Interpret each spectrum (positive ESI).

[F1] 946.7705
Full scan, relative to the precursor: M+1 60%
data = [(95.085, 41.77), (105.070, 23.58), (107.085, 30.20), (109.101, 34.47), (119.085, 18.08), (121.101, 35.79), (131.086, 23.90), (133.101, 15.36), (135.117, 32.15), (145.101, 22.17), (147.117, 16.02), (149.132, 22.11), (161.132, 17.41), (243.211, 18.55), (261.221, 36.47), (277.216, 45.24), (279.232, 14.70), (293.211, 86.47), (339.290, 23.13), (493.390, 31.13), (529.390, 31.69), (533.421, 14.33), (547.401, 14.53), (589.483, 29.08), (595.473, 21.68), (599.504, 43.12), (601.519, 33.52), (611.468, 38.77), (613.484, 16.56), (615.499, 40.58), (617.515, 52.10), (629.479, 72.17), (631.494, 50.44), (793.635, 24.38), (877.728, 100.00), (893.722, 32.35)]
Ion formula probably C57H104NO9+. Confidence 0.72. Observed at 8.1 min. Collision energy 35.
Assigned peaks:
  95.085: C7H11+
  105.070: C8H9+
  107.085: C8H11+
  109.101: C8H13+
  119.085: C9H11+
  131.086: C10H11+
  135.117: C10H15+
  145.101: C11H13+
  147.117: C11H15+
  149.132: C11H17+
  161.132: C12H17+
  243.211: C18H27+
  261.221: C18H29O+
  277.216: C18H29O2+
  279.232: C18H31O2+
  293.211: C18H29O3+
  339.290: C21H39O3+
  493.390: C30H53O5+
  529.390: C33H53O5+
  533.421: C33H57O5+
  547.401: C33H55O6+
  589.483: C37H65O5+
  599.504: C39H67O4+
  601.519: C39H69O4+
  613.484: C39H65O5+
  615.499: C39H67O5+
  617.515: C39H69O5+
  629.479: C39H65O6+
  631.494: C39H67O6+
  893.722: C57H97O7+ (2 H2O + NH3 lost)

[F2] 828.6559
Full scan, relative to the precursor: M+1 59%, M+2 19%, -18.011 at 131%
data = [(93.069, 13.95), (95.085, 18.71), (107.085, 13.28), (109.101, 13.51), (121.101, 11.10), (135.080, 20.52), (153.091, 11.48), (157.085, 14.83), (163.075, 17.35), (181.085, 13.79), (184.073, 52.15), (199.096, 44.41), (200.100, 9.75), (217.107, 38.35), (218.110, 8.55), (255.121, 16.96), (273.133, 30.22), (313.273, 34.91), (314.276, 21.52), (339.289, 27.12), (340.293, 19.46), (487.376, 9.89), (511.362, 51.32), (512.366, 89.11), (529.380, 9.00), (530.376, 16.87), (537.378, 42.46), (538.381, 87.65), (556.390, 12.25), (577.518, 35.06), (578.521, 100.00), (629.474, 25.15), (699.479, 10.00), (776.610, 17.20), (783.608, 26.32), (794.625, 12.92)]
Small ions: 109.101 C8H13+, 107.085 C8H11+, 95.085 C7H11+, 93.069 C7H9+. Observed at 8.1 min. Collision energy 35.

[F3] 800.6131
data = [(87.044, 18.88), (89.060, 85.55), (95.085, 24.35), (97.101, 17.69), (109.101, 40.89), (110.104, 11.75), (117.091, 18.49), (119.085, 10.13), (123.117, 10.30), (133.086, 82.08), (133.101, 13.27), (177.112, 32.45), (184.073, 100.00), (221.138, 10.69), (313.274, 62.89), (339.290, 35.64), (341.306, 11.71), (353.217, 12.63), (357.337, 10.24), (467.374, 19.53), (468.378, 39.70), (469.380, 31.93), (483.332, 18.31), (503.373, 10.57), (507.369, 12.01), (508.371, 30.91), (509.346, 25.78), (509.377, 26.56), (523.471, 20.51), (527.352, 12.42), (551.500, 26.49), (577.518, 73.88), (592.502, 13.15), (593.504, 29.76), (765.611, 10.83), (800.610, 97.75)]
Ion formula probably C45H87NO8P+. This scan alone may not settle the call. Confidence 0.76. Observed at 8.1 min. Collision energy 35.
Assigned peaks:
  87.044: C4H7O2+
  95.085: C7H11+
  97.101: C7H13+
  109.101: C8H13+
  117.091: C6H13O2+
  119.085: C9H11+
  123.117: C9H15+
  184.073: C5H15NO4P+
  313.274: C19H37O3+
  339.290: C21H39O3+
  341.306: C21H41O3+
  357.337: C22H45O3+
  467.374: C28H51O5+
  469.380: C28H54O3P+
  509.377: C30H54O4P+
  523.471: C33H63O4+
  551.500: C35H67O4+
  577.518: C37H69O4+
  592.502: C33H71NO5P+
  593.504: C37H70O3P+
  800.610: precursor

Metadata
Organism: Homo sapiens
Mass spectrometer: Obitrap ID-X Tribrid
Material: tibial bone
Clinical group: deceased body donor
Method: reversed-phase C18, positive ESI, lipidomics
Decomposition stage: Fresh
Time: 2-10 days (fresh, pre-placement)
Data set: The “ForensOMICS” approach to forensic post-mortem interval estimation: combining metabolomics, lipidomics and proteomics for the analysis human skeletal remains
